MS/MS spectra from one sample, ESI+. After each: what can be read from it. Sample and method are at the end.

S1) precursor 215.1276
strong (>30%): 109.1012 [C8H13+] 133.1013 [C10H13+ (CH6O4 lost)] 151.1118 [C10H15O+ (CH2O2 + H2O lost)] 201.1150
medium (5-30%): 56.9653 67.0544 [C5H7+] 81.0699 [C6H9+] 91.0542 [C7H7+] 93.0708 [C7H9+] 105.0709 [C8H9+] 107.0867 116.0719 123.1183 134.1047 161.0961 [C11H13O+ (3 H2O lost)] 179.1068 [C11H15O2+ (2 H2O lost)] 197.1201 215.1306
Annotation?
Tentatively the lipid FA 11:2;O2 (C11H18O4, [M+H]+). Estimated probability 0.65. Observed at 167 s.

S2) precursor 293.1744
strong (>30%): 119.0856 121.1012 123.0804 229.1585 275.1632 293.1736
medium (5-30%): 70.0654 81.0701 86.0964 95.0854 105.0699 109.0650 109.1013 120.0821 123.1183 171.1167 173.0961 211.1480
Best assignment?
Precursor loses H2O to 275.1632, CH2O2 + H2O to 229.1585. Low-mass fragments fit 171.1167 C13H15+, 121.1012 C9H13+, 119.0856 C9H11+, 109.1013 C8H13+, 105.0699 C8H9+, 95.0854 C7H11+, 86.0964 C5H12N+, 81.0701 C6H9+, 70.0654 C4H8N+. Often a marker: 86.0964 (leucine or isoleucine immonium), 70.0654 (proline immonium); isomers are possible. Observed at 166 s.

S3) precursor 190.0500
strong (>30%): 162.0549 [C9H8NO2+ (CO lost)] 190.0499 [precursor]
medium (5-30%): 163.0583
Annotation?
[M+H]+ of C10H7NO3, probably Kynurenic acid, O=C(O)c1cc(=O)c2ccccc2[nH]1. Likely class: Quinolines and derivatives. Estimated probability 0.79. Observed at 165 s.
Candidates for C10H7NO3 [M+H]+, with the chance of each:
- Kynurenic acid, O=C(O)c1cc(=O)c2ccccc2[nH]1 0.79
- 8-hydroxy-2-quinolinecarboxylic acid, O=C(O)c1ccc2cccc(O)c2n1 0.05
- none of these 0.16

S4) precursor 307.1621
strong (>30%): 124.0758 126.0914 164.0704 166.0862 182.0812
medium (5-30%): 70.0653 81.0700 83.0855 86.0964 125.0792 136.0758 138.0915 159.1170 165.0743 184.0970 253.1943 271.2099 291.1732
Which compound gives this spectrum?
Low-mass fragments fit 86.0964 C5H12N+, 83.0855 C6H11+, 81.0700 C6H9+, 70.0653 C4H8N+. Observed at 167 s.

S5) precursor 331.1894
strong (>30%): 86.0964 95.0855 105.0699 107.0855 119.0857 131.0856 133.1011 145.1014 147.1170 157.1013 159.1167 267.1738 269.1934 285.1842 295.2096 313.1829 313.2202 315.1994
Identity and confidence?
Precursor loses CH2O2 to 285.1842, CH2O2 + H2O to 267.1738. Low-mass fragments fit 159.1167 C12H15+, 157.1013 C12H13+, 147.1170 C11H15+, 145.1014 C11H13+, 133.1011 C10H13+, 131.0856 C10H11+, 119.0857 C9H11+, 107.0855 C8H11+, 105.0699 C8H9+, 95.0855 C7H11+, 86.0964 C5H12N+. Often a marker: 86.0964 (leucine or isoleucine immonium); isomers are possible. Observed at 165 s.

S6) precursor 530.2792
strong (>30%): 70.0654 [C4H8N+] 72.0810 [C4H10N+] 86.0964 [C5H12N+] 120.0808 [C8H10N+] 126.0220 [C2H8NO3S+] 305.2254 [C23H29+] 323.2361 [C23H31O+] 333.2203 [C24H29O+] 351.2314 [C24H31O2+] 369.2423 [C24H33O3+] 494.2572 [C26H40NO6S+ (2 H2O lost)] 512.2675 [C26H42NO7S+ (H2O lost)]
medium (5-30%): 84.0444 [C4H6NO+] 95.0855 [C7H11+] 130.0499 [C5H8NO3+] 147.0784 211.1479 [C16H19+] 352.2353
What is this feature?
Ion C26H44NO8S+, likely [M+H]+ of C26H43NO8S; structure open. Likely class: Steroids and steroid derivatives. This scan alone may not settle the call. Estimated probability 0.84. Observed at 161 s.
Candidates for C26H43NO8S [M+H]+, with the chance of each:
- CC(C=CC(=O)NCCS(=O)(=O)O)C1CCC2C3C(O)C(O)C4CC(O)CCC4(C)C3CC(O)C12C 0.13
- CC(CCC(=O)NCCS(=O)(=O)O)C1CCC2C3C(O)CC4CC(O)CCC4(C)C3C(O)C(=O)C12C (in silico) 0.04
- none of these 0.83

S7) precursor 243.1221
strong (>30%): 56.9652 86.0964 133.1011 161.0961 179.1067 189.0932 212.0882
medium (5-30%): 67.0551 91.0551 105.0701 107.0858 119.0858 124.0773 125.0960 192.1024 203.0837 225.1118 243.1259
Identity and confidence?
Precursor loses H2O to 225.1118, CH2O2 + H2O to 179.1067. Low-mass fragments fit 133.1011 C10H13+, 119.0858 C9H11+, 107.0858 C8H11+, 105.0701 C8H9+, 91.0551 C7H7+, 86.0964 C5H12N+, 67.0551 C5H7+. Often a marker: 91.0551 (benzyl or tropylium), 86.0964 (leucine or isoleucine immonium); isomers are possible. Observed at 162 s.

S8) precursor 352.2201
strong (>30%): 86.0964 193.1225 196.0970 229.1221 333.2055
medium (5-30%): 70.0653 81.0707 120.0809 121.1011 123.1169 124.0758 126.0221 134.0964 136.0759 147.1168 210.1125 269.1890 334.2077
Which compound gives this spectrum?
Low-mass fragments fit 147.1168 C11H15+, 134.0964 C9H12N+, 123.1169 C9H15+, 121.1011 C9H13+, 120.0809 C8H10N+, 86.0964 C5H12N+, 81.0707 C6H9+, 70.0653 C4H8N+. Often a marker: 120.0809 (phenylalanine immonium), 86.0964 (leucine or isoleucine immonium), 70.0653 (proline immonium); isomers are possible. Observed at 165 s.

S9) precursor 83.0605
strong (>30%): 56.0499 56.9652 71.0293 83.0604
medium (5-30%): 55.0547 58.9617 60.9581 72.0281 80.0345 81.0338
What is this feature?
The ion is C4H7N2+. This scan alone may not settle the call. Some main peaks are unassigned, so the spectrum may be mixed. Observed at 162 s.

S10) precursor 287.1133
strong (>30%): 175.0866 [C10H11N2O+] 230.0922 [C12H12N3O2+ (C2H3NO lost)]
medium (5-30%): 89.0419 95.0854 [C7H11+] 130.0653 [C9H8N+] 157.0755 [C10H9N2+] 176.0902 184.0871 [C11H10N3+] 186.1028 [C11H12N3+] 217.1223 231.0954 243.0873 [C12H11N4O2+ (C2H4O lost)] 255.0869 [C13H11N4O2+ (CH4O lost)] 257.1027 [C13H13N4O2+ (CH2O lost)] 273.0976 [C13H13N4O3+ (CH2 lost)] 274.1010
weak (<5%): 147.1172 [C11H15+] 202.0966 [C11H12N3O+ (C3H3NO2 lost)]
What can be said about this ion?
Ion formula probably C14H15N4O3+. Estimated probability 0.88. Observed at 167 s.

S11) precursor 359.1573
strong (>30%): 86.0964 [C5H12N+] 199.1806 204.0631 [C9H11NNaO3+] 359.1573 [precursor]
medium (5-30%): 70.0654 [C4H8N+] 72.0810 [C4H10N+] 87.0997 109.0649 [C7H9O+] 126.0220 137.0598 [C8H9O2+] 200.1840 206.0425 [C8H9NNaO4+] 227.1753 245.1857 276.0897
weak (<5%): 81.0700 120.0808 [C8H10N+] 228.1786
What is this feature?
Ion C17H24N2NaO5+, likely [M+Na]+ of C17H24N2O5; structure open. Estimated probability 0.76. Observed at 163 s.

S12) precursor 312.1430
strong (>30%): 124.0758 [C7H10NO+] 166.0862 [C9H12NO2+]
medium (5-30%): 125.0789 138.0915 [C8H12NO+] 206.1178 [C12H16NO2+] 234.1122 [C13H16NO3+ (C2H6O3 lost)] 248.1278 [C14H18NO3+ (CH2O2 + H2O lost)] 267.1738 276.1223 [C15H18NO4+ (2 H2O lost)] 294.1328 [C15H20NO5+ (H2O lost)] 295.1371 295.2039 312.1430 [precursor]
weak (<5%): 110.0601 [C6H8NO+] 126.0221 167.0898 194.1184 [C11H16NO2+] 249.1634
Best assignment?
Ion C15H22NO6+, likely [M+H]+ of C15H21NO6; structure open. Estimated probability 0.72. Observed at 163 s.
Candidates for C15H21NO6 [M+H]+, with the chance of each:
- Domoic acid, CC(=CC=CC(C)C(=O)O)C1CNC(C(=O)O)C1CC(=O)O 0.14
- none of these 0.86

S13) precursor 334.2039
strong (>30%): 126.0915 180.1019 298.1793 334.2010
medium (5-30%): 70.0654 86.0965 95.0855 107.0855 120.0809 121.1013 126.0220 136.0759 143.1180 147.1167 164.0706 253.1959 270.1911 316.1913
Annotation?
Low-mass fragments fit 147.1167 C11H15+, 121.1013 C9H13+, 120.0809 C8H10N+, 107.0855 C8H11+, 95.0855 C7H11+, 86.0965 C5H12N+, 70.0654 C4H8N+. Often a marker: 120.0809 (phenylalanine immonium), 86.0965 (leucine or isoleucine immonium); isomers are possible. Observed at 162 s.

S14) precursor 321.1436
strong (>30%): 285.1225 [C16H17N2O3+ (2 H2O lost)]
medium (5-30%): 70.0654 [C4H8N+] 86.0964 [C5H12N+] 124.0759 [C7H10NO+] 164.0703 [C9H10NO2+] 196.0972 [C10H14NO3+] 243.1122 [C14H15N2O2+ (C2H6O3 lost)] 257.1281 [C15H17N2O2+ (CH2O2 + H2O lost)] 258.1159 286.1270 303.1331 [C16H19N2O4+ (H2O lost)] 304.1214
weak (<5%): 95.0855 120.0809 126.0220 182.0811 244.1157 259.1192
What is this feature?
Ion C16H21N2O5+, likely [M+H]+ of C16H20N2O5; structure open. Estimated probability 0.87. Observed at 166 s.

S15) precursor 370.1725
strong (>30%): 86.0964 [C5H12N+] 120.0809 [C8H10N+] 166.0862 [C9H12NO2+] 177.1024 [C10H13N2O+]
medium (5-30%): 70.0654 [C4H8N+] 72.0811 [C4H10N+] 81.0700 [C6H9+] 107.0855 [C8H11+] 116.0707 [C5H10NO2+] 121.0843 126.0221 145.1014 [C11H13+] 151.0774 203.1433 [C14H19O+] 205.1004 [C16H13+] 245.1171 [C15H17O3+] 247.1322 [C15H19O3+] 247.1687
Which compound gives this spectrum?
[M+H]+ of C20H23N3O4; a weak lead is Gly-Phe-Phe, NCC(=O)NC(Cc1ccccc1)C(=O)NC(Cc1ccccc1)C(=O)O or something close to it. Likely class: Carboxylic acids and derivatives. Estimated probability 0.62. Observed at 167 s.
Candidates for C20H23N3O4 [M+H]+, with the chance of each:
- Gly-Phe-Phe, NCC(=O)NC(Cc1ccccc1)C(=O)NC(Cc1ccccc1)C(=O)O 0.62
- Phe-Gly-Phe, NC(Cc1ccccc1)C(=O)NCC(=O)NC(Cc1ccccc1)C(=O)O 0.05
- none of these 0.33

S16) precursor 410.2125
strong (>30%): 86.0964 [C5H12N+] 120.0809 [C8H10N+] 233.1646 [C14H21N2O+]
medium (5-30%): 70.0654 [C4H8N+] 72.0810 [C4H10N+] 84.0808 [C5H10N+] 121.0842 126.0221 [C2H8NO3S+] 136.0776 148.0057 [C4H6NO3S+] 150.0584 [C5H12NO2S+] 177.1024 [C10H13N2O+] 234.1684 261.1594 [C15H21N2O2+] 287.1116 [C17H19O2S+] 297.1254 [C14H21N2O3S+]
weak (<5%): 110.0715 [C5H8N3+] 310.1808
What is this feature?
Ion C20H32N3O4S+, likely [M+H]+ of C20H31N3O4S; structure open. Likely class: Polypeptides. Estimated probability 0.96. Observed at 164 s.
Candidates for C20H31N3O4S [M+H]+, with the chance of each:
- Leu-Phe-Met, CSCCC(NC(=O)C(Cc1ccccc1)NC(=O)C(N)CC(C)C)C(=O)O 0.06
- Ile-Phe-Met, CCC(C)C(N)C(=O)NC(Cc1ccccc1)C(=O)NC(CCSC)C(=O)O 0.06
- none of these 0.88

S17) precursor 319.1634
strong (>30%): 124.0759 [C7H10NO+] 194.0814 [C10H12NO3+] 196.0970 [C10H14NO3+] 257.1645 [C16H21N2O+ (CH2O3 lost)] 301.1533 [C17H21N2O3+ (H2O lost)] 319.1646 [precursor]
medium (5-30%): 136.0759 [C8H10NO+] 150.0914 [C9H12NO+] 152.0706 [C8H10NO2+] 166.0863 [C9H12NO2+] 178.0863 [C10H12NO2+] 195.0889 [C10H13NO3+•] 241.0968 [C14H13N2O2+ (C3H10O2 lost)] 246.1356 [C14H18N2O2+•] 283.1115 283.1472 302.1596 303.1994
What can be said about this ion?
Ion C17H23N2O4+, likely [M+H]+ of C17H22N2O4; structure open. Estimated probability 0.89. Observed at 161 s.

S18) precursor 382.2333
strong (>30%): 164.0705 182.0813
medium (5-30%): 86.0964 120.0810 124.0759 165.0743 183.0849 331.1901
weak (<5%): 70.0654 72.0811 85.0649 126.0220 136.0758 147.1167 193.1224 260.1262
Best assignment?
Low-mass fragments fit 120.0810 C8H10N+, 86.0964 C5H12N+. Ranked ion formulas (unconfirmed): C19H32N3O5+, score 0.24. Observed at 164 s.

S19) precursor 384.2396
strong (>30%): 70.0653 86.0964 120.0809 126.0220 180.1019 [C10H14NO2+] 313.1792 [C20H25O3+ (H9NO3 lost)] 331.1894 [C20H27O4+ (2 H2O + NH3 lost)] 349.1998 [C20H29O5+ (H2O + NH3 lost)]
medium (5-30%): 72.0810 84.0808 107.0857 [C8H11+] 124.0757 182.0817 [C9H12NO3+] 201.1265 [C14H17O+] 267.1780 285.1840 [C19H25O2+ (CH9NO4 lost)] 314.1819 332.1921
Which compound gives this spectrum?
Ion formula probably C20H34NO6+. Another ion of the same compound would help confirm this. Estimated probability 0.64. Observed at 161 s.

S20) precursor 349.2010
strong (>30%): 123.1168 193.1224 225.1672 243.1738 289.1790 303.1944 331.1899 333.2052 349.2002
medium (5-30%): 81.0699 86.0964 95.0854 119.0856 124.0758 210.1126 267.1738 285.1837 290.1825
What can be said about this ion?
Precursor loses H2O to 331.1899, CH2O2 to 303.1944, C2H4O2 to 289.1790. Low-mass fragments fit 123.1168 C9H15+, 119.0856 C9H11+, 95.0854 C7H11+, 86.0964 C5H12N+, 81.0699 C6H9+. Often a marker: 86.0964 (leucine or isoleucine immonium); isomers are possible. Observed at 165 s.

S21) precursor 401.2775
strong (>30%): 70.0654 [C4H8N+] 72.0810 [C4H10N+] 86.0964 [C5H12N+] 116.0706 [C5H10NO2+] 120.0808 [C8H10N+]
medium (5-30%): 81.0700 [C6H9+] 84.0444 [C4H6NO+] 84.0809 [C5H10N+] 118.0875 124.0760 [C7H10NO+] 126.0235 126.0914 [C7H12NO+] 130.0515 [C8H6N2+•] 143.1181 [C7H15N2O+] 171.1162 [C13H15+] 180.1046 207.1134 [C11H15N2O2+] 208.1169
What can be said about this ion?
Ion C19H37N4O5+, likely [M+H]+ of C19H36N4O5; structure open. This scan alone may not settle the call. Estimated probability 0.78. Observed at 164 s.

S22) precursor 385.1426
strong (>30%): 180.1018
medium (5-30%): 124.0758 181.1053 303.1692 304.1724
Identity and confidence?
Ranked ion formulas (unconfirmed): C17H25N2O6S+, score 0.27. Observed at 165 s.

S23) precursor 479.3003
strong (>30%): 86.0964 [C5H12N+] 120.0809 [C8H10N+] 126.0220 221.1284 [C12H17N2O2+]
medium (5-30%): 59.0495 [C3H7O+] 70.0654 [C4H8N+] 72.0810 [C4H10N+] 74.0603 [C3H8NO+] 84.0809 [C5H10N+] 136.0759 [C8H10NO+] 168.1019 [C9H14NO2+] 180.1023 [C10H14NO2+] 222.1317 231.1698 [C11H23N2O3+] 249.1228 [C13H17N2O3+] 315.2314 338.1224 462.2759
What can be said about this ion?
Ion formula probably C23H39N6O5+. The call may need more than this one scan. Estimated probability 0.55. Observed at 165 s.

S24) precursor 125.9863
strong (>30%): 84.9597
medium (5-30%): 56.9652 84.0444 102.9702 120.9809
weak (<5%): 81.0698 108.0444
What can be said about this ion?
Reads as calcium adduct ion (CaC3H4NO2+). Estimated probability 0.65. Observed at 162 s.

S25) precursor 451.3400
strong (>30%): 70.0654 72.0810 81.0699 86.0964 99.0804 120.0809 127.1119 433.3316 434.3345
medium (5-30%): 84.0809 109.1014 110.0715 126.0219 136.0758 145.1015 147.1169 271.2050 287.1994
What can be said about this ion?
Precursor loses H2O to 433.3316. Low-mass fragments fit 147.1169 C11H15+, 145.1015 C11H13+, 120.0809 C8H10N+, 109.1014 C8H13+, 86.0964 C5H12N+, 84.0809 C5H10N+, 81.0699 C6H9+, 72.0810 C4H10N+, 70.0654 C4H8N+. Often a marker: 120.0809 (phenylalanine immonium), 86.0964 (leucine or isoleucine immonium), 84.0809 (lysine or pipecolate immonium); isomers are possible. Ranked ion formulas (unconfirmed): C28H43N4O+, score 0.30. Observed at 164 s.

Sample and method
Species: Mus musculus
Instrument: Q-Exactive
Preparation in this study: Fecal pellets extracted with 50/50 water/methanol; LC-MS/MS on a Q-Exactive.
Sample metadata: genotype: LDLR knockout; setting: In chamber; time: collection 4; material: feces; dose: 4 weeks; cage: 10; extract: 50/50 water/methanol; treatment: intermittent hypoxia (IHH); medium: high-fat diet; latitude and longitude as deposited: 32.84 N, 117.26 W
Dataset: Mouse Fecal Metabolites
Tags: Mouse, Fecal, Feces
